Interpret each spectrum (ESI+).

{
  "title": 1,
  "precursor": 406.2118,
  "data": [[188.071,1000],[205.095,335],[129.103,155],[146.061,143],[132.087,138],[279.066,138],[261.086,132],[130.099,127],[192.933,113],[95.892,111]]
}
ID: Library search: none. No formula scored well. By mass alone: 129.103 C6H13N2O+. Eluted at 91 s.

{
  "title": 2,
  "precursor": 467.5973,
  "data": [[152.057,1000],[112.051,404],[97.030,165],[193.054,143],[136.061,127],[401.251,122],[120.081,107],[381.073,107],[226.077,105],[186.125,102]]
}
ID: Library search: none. No formula scored well. By mass alone: 120.081 C8H10N+. Eluted at 146 s.

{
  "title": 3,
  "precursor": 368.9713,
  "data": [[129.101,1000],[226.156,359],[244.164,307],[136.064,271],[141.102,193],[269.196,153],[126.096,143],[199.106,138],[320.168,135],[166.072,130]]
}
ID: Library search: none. No formula scored well. Eluted at 152 s.

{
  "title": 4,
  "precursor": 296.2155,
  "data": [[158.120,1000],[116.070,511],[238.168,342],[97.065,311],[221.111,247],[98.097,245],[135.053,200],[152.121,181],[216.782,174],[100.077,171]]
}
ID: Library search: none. No formula scored well. By mass alone: 98.097 C6H12N+. Eluted at 174 s.

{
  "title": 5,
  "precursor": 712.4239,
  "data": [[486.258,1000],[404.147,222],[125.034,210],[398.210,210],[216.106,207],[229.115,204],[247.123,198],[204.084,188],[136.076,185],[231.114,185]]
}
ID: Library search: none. No formula scored well. By mass alone: 136.076 C8H10NO+, 125.034 C5H5N2O2+. Often a marker: 136.076 (tyrosine immonium); isomers are possible. Eluted at 207 s.

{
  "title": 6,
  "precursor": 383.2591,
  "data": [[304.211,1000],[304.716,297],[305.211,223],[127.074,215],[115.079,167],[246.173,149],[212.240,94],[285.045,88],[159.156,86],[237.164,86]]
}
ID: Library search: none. No formula scored well. Neutral losses: C6H6 to 305.211. Eluted at 230 s.

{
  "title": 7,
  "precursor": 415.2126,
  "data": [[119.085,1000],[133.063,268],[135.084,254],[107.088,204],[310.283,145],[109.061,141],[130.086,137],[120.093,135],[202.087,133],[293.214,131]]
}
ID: Ion formula probably C24H31O6+. A better scan would help confirm this. Much of the strong signal is not assigned to this ion. Eluted at 295 s.

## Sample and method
Organism listed for the study: Pseudomonas aeruginosa group
Acquired on: maXis
Setting: pH 8
Health: cystic fibrosis
Material: sputum culture in artificial CF medium
Project: WinCF pH Experiments
Accession: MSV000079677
